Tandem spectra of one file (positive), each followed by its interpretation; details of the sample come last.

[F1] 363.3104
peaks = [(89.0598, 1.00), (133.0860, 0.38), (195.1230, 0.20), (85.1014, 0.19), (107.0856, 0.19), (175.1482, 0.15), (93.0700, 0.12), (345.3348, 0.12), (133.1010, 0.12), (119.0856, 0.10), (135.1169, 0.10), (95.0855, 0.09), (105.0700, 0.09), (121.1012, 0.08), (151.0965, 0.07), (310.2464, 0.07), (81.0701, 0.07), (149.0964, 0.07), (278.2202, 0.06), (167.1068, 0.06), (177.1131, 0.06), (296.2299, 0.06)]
Tentatively 3,6,9,12-Tetraoxatetracosan-1-ol, CCCCCCCCCCCCOCCOCCOCCOCCO or a related isomer (C20H42O5, [M+H]+). Estimated probability 0.56. Retention time: 9.8 min.
Peak assignments: 81.0701: C6H9+; 85.1014: C6H13+; 93.0700: C7H9+; 95.0855: C7H11+; 105.0700: C8H9+; 107.0856: C8H11+; 119.0856: C9H11+; 121.1012: C9H13+; 133.1010: C10H13+; 135.1169: C10H15+; 149.0964: C10H13O+; 151.0965: C6H15O4+; 167.1068: C10H15O2+ (C10H28O3 lost); 175.1482: C13H19+ (C7H24O5 lost); 195.1230: C8H19O5+ (C12H24 lost)
Ranked candidates for C20H42O5 [M+H]+: 3,6,9,12-Tetraoxatetracosan-1-ol, CCCCCCCCCCCCOCCOCCOCCOCCO 0.29; 2-[2-[2-[2-(3-methylundecoxy)ethoxy]ethoxy]ethoxy]ethanol, CCCCCCCCC(C)CCOCCOCCOCCOCCO 0.03; other 0.68

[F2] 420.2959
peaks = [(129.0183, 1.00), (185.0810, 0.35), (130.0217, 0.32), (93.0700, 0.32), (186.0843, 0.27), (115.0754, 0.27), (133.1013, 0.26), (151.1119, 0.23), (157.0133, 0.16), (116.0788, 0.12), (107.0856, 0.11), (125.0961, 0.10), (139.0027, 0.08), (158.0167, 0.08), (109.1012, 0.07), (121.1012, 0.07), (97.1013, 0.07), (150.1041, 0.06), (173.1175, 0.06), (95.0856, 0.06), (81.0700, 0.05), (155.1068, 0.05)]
Best ion formula, uncertain: C21H42NO7+. Another ion of the same compound would help confirm this. Estimated probability 0.70. Retention time: 10.0 min.
Peak assignments: 81.0700: C6H9+; 93.0700: C7H9+; 95.0856: C7H11+; 97.1013: C7H13+; 107.0856: C8H11+; 109.1012: C8H13+; 115.0754: C6H11O2+; 121.1012: C9H13+; 125.0961: C8H13O+; 129.0183: C5H5O4+; 133.1013: C10H13+; 151.1119: C10H15O+; 155.1068: C9H15O2+; 157.0133: C6H5O5+; 173.1175: C9H17O3+; 185.0810: C9H13O4+

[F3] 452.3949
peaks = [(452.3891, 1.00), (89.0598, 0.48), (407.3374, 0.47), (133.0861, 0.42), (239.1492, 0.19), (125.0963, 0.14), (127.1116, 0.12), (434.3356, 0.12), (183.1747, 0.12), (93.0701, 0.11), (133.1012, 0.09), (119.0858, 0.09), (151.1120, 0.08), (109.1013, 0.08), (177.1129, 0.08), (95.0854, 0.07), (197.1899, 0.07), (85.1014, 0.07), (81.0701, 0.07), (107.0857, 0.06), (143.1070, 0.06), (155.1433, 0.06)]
Neutral losses: C2H7N to 407.3374. Fragments with one fitting formula: 155.1433 C10H19O+, 151.1120 C10H15O+, 143.1070 C8H15O2+, 133.1012 C10H13+, 133.0861 C6H13O3+, 127.1116 C8H15O+, 125.0963 C8H13O+, 119.0858 C9H11+, 109.1013 C8H13+, 107.0857 C8H11+, 95.0854 C7H11+, 93.0701 C7H9+, 89.0598 C4H9O2+, 85.1014 C6H13+, 81.0701 C6H9+. Formula: undetermined. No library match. Retention time: 10.0 min.

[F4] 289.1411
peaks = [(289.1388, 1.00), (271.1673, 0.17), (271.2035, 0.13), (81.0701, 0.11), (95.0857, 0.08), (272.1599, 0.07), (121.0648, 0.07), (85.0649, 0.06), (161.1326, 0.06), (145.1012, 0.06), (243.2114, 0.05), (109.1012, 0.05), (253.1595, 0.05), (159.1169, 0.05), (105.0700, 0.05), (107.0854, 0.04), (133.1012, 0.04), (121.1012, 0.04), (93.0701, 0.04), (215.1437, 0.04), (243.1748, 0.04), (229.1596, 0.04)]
Fragments with one fitting formula: 161.1326 C12H17+, 159.1169 C12H15+, 145.1012 C11H13+, 133.1012 C10H13+, 121.1012 C9H13+, 121.0648 C8H9O+, 109.1012 C8H13+, 107.0854 C8H11+, 105.0700 C8H9+, 95.0857 C7H11+, 93.0701 C7H9+, 85.0649 C5H9O+, 81.0701 C6H9+. Formula: undetermined. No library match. Retention time: 10.1 min.

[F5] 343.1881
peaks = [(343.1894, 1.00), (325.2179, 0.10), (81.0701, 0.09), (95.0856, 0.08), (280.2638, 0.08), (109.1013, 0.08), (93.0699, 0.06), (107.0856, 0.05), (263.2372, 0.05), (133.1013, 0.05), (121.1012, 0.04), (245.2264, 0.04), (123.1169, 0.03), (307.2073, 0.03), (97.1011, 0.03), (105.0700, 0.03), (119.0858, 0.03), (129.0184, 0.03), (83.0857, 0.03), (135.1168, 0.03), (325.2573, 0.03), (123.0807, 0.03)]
Ion formula C19H28NaO4+; adduct and structure open. Another ion of the same compound would help confirm this. Estimated probability 0.98. Retention time: 10.2 min.
Peak assignments: 81.0701: C6H9+; 83.0857: C6H11+; 93.0699: C7H9+; 95.0856: C7H11+; 97.1011: C7H13+; 105.0700: C8H9+; 107.0856: C8H11+; 109.1013: C8H13+; 119.0858: C9H11+; 121.1012: C9H13+; 123.0807: C8H11O+; 123.1169: C9H15+; 129.0184: C5H5O4+; 133.1013: C10H13+; 135.1168: C10H15+; 343.1894: precursor

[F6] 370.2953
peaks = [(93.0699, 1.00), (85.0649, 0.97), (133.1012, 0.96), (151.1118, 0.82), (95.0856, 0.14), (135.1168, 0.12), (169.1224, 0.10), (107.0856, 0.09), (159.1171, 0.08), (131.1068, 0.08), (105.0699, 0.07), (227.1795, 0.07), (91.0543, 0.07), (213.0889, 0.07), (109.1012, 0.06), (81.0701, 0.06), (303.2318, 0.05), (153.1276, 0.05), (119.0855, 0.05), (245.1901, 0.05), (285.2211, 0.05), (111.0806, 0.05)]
Best ion formula, uncertain: C21H40NO4+. Estimated probability 0.89. Retention time: 10.3 min.
Peak assignments: 81.0701: C6H9+; 85.0649: C5H9O+; 91.0543: C7H7+; 93.0699: C7H9+; 95.0856: C7H11+; 105.0699: C8H9+; 107.0856: C8H11+; 109.1012: C8H13+; 111.0806: C7H11O+; 119.0855: C9H11+; 131.1068: C7H15O2+; 133.1012: C10H13+; 135.1168: C10H15+; 151.1118: C10H15O+; 153.1276: C10H17O+; 159.1171: C12H15+; 169.1224: C10H17O2+; 285.2211: C20H29O+ (CH11NO3 lost); 303.2318: C20H31O2+ (CH9NO2 lost)

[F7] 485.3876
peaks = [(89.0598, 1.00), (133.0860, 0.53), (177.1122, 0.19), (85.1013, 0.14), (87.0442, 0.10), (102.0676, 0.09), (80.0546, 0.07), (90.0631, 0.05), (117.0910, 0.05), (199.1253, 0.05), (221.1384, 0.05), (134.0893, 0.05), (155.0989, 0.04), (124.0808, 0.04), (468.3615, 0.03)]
Likely formula C24H50O8 ([M+NH4]+, ion C24H54NO8+). The selected precursor is its M+1 isotope peak. Estimated probability 0.76. Retention time: 10.5 min.

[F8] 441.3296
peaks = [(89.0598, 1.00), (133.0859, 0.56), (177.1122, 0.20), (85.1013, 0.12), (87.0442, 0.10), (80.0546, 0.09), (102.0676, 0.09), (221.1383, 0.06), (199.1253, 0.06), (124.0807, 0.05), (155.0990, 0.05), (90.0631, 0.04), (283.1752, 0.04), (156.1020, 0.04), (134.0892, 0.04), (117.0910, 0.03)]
Fragments with one fitting formula: 133.0859 C6H13O3+, 89.0598 C4H9O2+, 87.0442 C4H7O2+, 85.1013 C6H13+. Formula: undetermined. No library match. Retention time: 10.5 min.

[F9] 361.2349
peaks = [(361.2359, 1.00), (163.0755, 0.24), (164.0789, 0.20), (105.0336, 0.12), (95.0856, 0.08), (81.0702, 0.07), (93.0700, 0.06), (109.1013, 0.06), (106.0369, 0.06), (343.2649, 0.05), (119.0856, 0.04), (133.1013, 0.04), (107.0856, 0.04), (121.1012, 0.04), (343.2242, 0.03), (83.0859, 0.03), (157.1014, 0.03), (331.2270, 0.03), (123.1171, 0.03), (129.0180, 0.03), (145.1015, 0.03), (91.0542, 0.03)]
Likely formula C20H34O4 ([M+Na]+, ion C20H34NaO4+). Another ion of the same compound would help confirm this. Estimated probability 0.74. Retention time: 10.6 min.
Peak assignments: 81.0702: C6H9+; 83.0859: C6H11+; 91.0542: C7H7+; 93.0700: C7H9+; 95.0856: C7H11+; 105.0336: C7H5O+; 107.0856: C8H11+; 109.1013: C8H13+; 119.0856: C9H11+; 121.1012: C9H13+; 123.1171: C9H15+; 129.0180: C5H5O4+; 133.1013: C10H13+; 145.1015: C11H13+; 157.1014: C12H13+; 163.0755: C10H11O2+ (C10H23NaO2 lost); 343.2242: C20H32NaO3+ (H2O lost); 361.2359: precursor

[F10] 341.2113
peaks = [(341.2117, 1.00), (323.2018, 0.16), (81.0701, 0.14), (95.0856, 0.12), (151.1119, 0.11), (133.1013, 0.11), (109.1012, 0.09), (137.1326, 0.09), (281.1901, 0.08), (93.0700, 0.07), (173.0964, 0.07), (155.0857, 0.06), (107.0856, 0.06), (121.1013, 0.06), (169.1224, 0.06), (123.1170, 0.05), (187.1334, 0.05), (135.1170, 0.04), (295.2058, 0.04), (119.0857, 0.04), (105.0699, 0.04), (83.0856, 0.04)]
Ion formula C22H29O3+; adduct and structure open. Estimated probability 0.98. Retention time: 10.6 min.
Peak assignments: 81.0701: C6H9+; 83.0856: C6H11+; 93.0700: C7H9+; 95.0856: C7H11+; 105.0699: C8H9+; 107.0856: C8H11+; 109.1012: C8H13+; 119.0857: C9H11+; 121.1013: C9H13+; 123.1170: C9H15+; 133.1013: C10H13+; 135.1170: C10H15+; 137.1326: C10H17+; 151.1119: C10H15O+ (C12H14O2 lost); 155.0857: C12H11+ (C10H18O3 lost); 169.1224: C10H17O2+ (C12H12O lost); 173.0964: C12H13O+ (C10H16O2 lost); 187.1334: C10H19O3+ (C12H10 lost); 281.1901: C20H25O+ (C2H4O2 lost); 295.2058: C21H27O+ (CH2O2 lost); 341.2117: precursor

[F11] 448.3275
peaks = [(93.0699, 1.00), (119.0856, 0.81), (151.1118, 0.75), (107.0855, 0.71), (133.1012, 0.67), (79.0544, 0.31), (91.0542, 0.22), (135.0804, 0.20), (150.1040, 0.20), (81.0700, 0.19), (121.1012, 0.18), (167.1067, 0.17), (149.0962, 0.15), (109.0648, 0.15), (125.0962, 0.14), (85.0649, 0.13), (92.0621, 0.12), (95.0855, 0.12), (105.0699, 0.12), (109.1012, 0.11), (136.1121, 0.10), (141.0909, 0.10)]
Likely formula C23H42O7 ([M+NH4]+, ion C23H46NO7+). This scan alone may not settle the call. Estimated probability 0.89. Retention time: 10.6 min.
Peak assignments: 79.0544: C6H7+; 81.0700: C6H9+; 85.0649: C5H9O+; 91.0542: C7H7+; 92.0621: C7H8+•; 93.0699: C7H9+; 95.0855: C7H11+; 105.0699: C8H9+; 107.0855: C8H11+; 109.0648: C7H9O+; 109.1012: C8H13+; 119.0856: C9H11+; 121.1012: C9H13+; 125.0962: C8H13O+; 133.1012: C10H13+; 135.0804: C9H11O+; 141.0909: C8H13O2+; 149.0962: C10H13O+; 150.1040: C10H14O+•; 151.1118: C10H15O+; 167.1067: C10H15O2+

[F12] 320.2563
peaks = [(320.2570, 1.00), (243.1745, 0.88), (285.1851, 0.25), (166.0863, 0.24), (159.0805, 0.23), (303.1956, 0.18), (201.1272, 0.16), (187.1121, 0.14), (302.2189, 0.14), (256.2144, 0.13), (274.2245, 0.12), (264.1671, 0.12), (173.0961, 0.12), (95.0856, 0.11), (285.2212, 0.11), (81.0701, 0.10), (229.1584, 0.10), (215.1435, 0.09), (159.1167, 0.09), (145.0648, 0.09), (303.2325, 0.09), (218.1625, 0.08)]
Ion formula C18H35NNaO2+; adduct and structure open. Another ion of the same compound would help confirm this. Retention time: 10.6 min.

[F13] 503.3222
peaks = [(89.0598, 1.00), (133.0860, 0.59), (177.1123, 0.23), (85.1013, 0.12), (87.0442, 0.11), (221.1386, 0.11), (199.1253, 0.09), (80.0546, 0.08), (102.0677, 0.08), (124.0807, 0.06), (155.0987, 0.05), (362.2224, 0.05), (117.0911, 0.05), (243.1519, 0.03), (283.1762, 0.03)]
Fragments with one fitting formula: 133.0860 C6H13O3+, 89.0598 C4H9O2+, 87.0442 C4H7O2+, 85.1013 C6H13+. Formula: undetermined. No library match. Retention time: 10.6 min.

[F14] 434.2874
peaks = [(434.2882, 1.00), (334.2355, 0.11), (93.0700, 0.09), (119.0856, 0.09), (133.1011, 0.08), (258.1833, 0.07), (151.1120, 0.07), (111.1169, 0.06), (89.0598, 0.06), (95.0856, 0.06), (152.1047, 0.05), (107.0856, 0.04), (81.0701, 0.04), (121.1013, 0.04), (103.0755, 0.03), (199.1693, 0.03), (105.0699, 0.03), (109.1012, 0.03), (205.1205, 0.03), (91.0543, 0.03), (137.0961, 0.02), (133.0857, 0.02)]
Best ion formula, uncertain: C23H41NNaO5+. Another ion of the same compound would help confirm this. Estimated probability 0.60. Retention time: 10.7 min.
Peak assignments: 81.0701: C6H9+; 91.0543: C7H7+; 93.0700: C7H9+; 95.0856: C7H11+; 103.0755: C5H11O2+; 105.0699: C8H9+; 107.0856: C8H11+; 109.1012: C8H13+; 111.1169: C8H15+; 119.0856: C9H11+; 121.1013: C9H13+; 133.1011: C10H13+; 137.0961: C9H13O+; 151.1120: C10H15O+; 152.1047: C7H15NNaO+; 199.1693: C12H23O2+; 205.1205: C11H18NaO2+; 258.1833: C15H25NNaO+ (C8H16O4 lost); 334.2355: C18H33NNaO3+ (C5H8O2 lost); 434.2882: precursor

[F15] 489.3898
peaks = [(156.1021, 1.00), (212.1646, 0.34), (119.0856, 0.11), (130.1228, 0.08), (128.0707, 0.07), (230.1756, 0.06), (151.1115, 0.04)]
Best ion formula, uncertain: C26H53N2O6+. Another ion of the same compound would help confirm this. Estimated probability 0.83. Retention time: 11.0 min.
Peak assignments: 119.0856: C9H11+; 128.0707: C6H10NO2+; 130.1228: C7H16NO+; 156.1021: C8H14NO2+; 212.1646: C12H22NO2+; 230.1756: C12H24NO3+

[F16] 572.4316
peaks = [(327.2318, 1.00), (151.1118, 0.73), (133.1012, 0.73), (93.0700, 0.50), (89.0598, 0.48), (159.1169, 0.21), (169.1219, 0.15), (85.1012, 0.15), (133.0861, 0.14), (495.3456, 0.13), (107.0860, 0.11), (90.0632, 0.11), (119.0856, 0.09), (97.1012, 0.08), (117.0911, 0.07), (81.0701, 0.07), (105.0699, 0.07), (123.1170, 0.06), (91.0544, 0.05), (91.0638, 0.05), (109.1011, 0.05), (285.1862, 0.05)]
Fragments with one fitting formula: 169.1219 C10H17O2+, 159.1169 C12H15+, 151.1118 C10H15O+, 133.1012 C10H13+, 133.0861 C6H13O3+, 123.1170 C9H15+, 119.0856 C9H11+, 117.0911 C6H13O2+, 107.0860 C8H11+, 105.0699 C8H9+, 97.1012 C7H13+, 93.0700 C7H9+, 89.0598 C4H9O2+, 85.1012 C6H13+, 81.0701 C6H9+. Formula: undetermined. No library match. Retention time: 11.1 min.

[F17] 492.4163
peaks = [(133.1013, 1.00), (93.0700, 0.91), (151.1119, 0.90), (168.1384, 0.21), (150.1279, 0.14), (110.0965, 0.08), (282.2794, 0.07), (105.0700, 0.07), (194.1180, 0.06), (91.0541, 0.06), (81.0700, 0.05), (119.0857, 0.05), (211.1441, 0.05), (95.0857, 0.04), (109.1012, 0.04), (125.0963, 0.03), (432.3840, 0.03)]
Fragments with one fitting formula: 168.1384 C10H18NO+, 151.1119 C10H15O+, 150.1279 C10H16N+, 133.1013 C10H13+, 119.0857 C9H11+, 110.0965 C7H12N+, 105.0700 C8H9+, 93.0700 C7H9+, 91.0541 C7H7+, 81.0700 C6H9+. Ranked ion formulas (unconfirmed): C29H54N3O3+ 0.40. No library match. Retention time: 11.3 min.

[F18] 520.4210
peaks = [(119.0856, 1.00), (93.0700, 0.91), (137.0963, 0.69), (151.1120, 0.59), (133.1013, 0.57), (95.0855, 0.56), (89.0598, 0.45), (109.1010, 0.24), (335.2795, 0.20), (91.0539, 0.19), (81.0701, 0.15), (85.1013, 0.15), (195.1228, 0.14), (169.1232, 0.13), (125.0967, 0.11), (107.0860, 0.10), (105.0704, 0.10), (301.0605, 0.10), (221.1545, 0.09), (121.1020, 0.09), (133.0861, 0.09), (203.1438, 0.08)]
Best ion formula, uncertain: C28H58NO7+. Another ion of the same compound would help confirm this. Estimated probability 0.60. Retention time: 11.3 min.
Peak assignments: 81.0701: C6H9+; 85.1013: C6H13+; 91.0539: C7H7+; 93.0700: C7H9+; 95.0855: C7H11+; 105.0704: C8H9+; 107.0860: C8H11+; 109.1010: C8H13+; 119.0856: C9H11+; 121.1020: C9H13+; 125.0967: C8H13O+; 133.1013: C10H13+; 137.0963: C9H13O+; 151.1120: C10H15O+; 169.1232: C10H17O2+; 195.1228: C8H19O5+; 203.1438: C14H19O+; 221.1545: C14H21O2+; 335.2795: C18H39O5+ (C10H19NO2 lost)

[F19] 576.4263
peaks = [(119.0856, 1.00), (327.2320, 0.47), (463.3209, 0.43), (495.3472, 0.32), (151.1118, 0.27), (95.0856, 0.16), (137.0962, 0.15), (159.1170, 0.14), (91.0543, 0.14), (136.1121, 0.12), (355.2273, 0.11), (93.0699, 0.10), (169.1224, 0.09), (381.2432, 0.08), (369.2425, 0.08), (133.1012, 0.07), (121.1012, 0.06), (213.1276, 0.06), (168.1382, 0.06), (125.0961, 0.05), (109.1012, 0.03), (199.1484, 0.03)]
Ranked ion formulas (unconfirmed): C34H58NO6+ 0.80. Under C34H58NO6+: peaks explained: 495.3472 C32H47O4+, 463.3209 C31H43O3+, 327.2320 C22H31O2+, 213.1276 C15H17O+, 169.1224 C10H17O2+, 168.1382 C10H18NO+, 159.1170 C12H15+, 151.1118 C10H15O+, 137.0962 C9H13O+, 133.1012 C10H13+, 125.0961 C8H13O+, 121.1012 C9H13+, 119.0856 C9H11+, 95.0856 C7H11+, 93.0699 C7H9+, 91.0543 C7H7+. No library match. Retention time: 11.3 min.

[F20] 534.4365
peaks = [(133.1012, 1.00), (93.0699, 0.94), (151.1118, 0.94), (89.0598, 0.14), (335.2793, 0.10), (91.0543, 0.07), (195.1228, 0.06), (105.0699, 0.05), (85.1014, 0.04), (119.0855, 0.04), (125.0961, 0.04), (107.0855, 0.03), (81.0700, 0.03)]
Best ion formula, uncertain: C29H60NO7+. Another ion of the same compound would help confirm this. Estimated probability 0.82. Retention time: 11.3 min.
Peak assignments: 85.1014: C6H13+; 91.0543: C7H7+; 93.0699: C7H9+; 105.0699: C8H9+; 133.1012: C10H13+; 151.1118: C10H15O+; 195.1228: C8H19O5+; 335.2793: C18H39O5+ (C11H21NO2 lost)

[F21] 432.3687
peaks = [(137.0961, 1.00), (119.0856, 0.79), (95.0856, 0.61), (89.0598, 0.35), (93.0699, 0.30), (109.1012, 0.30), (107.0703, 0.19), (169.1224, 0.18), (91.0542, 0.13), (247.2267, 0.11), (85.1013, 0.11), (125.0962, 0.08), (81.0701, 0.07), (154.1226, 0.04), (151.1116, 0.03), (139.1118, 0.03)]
Best ion formula, uncertain: C24H50NO5+. Estimated probability 0.65. Retention time: 11.4 min.
Peak assignments: 81.0701: C6H9+; 85.1013: C6H13+; 91.0542: C7H7+; 93.0699: C7H9+; 95.0856: C7H11+; 107.0703: C4H11O3+; 109.1012: C8H13+; 119.0856: C9H11+; 125.0962: C8H13O+; 137.0961: C9H13O+; 154.1226: C9H16NO+; 169.1224: C10H17O2+; 247.2267: C14H31O3+ (C10H19NO2 lost)

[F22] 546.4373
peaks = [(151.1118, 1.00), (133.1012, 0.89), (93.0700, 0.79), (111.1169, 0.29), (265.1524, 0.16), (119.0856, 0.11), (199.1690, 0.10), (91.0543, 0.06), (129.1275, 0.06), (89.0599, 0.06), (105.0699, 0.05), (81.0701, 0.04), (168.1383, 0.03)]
Best ion formula, uncertain: C30H60NO7+. Estimated probability 0.64. Retention time: 11.5 min.
Peak assignments: 91.0543: C7H7+; 93.0700: C7H9+; 105.0699: C8H9+; 111.1169: C8H15+; 119.0856: C9H11+; 129.1275: C8H17O+; 133.1012: C10H13+; 151.1118: C10H15O+; 199.1690: C12H23O2+

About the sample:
Source given for the study: environmental samples
MS platform: Q Exactive
Preparation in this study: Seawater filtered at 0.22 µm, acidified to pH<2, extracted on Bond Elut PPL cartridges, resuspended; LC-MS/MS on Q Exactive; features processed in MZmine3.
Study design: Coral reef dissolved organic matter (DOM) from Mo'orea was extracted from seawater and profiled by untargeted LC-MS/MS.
Material: seawater DOM (PPL extract)
Setting: coral reef, Mo'orea
Method: Q Exactive LC-MS/MS, PPL extract
Project: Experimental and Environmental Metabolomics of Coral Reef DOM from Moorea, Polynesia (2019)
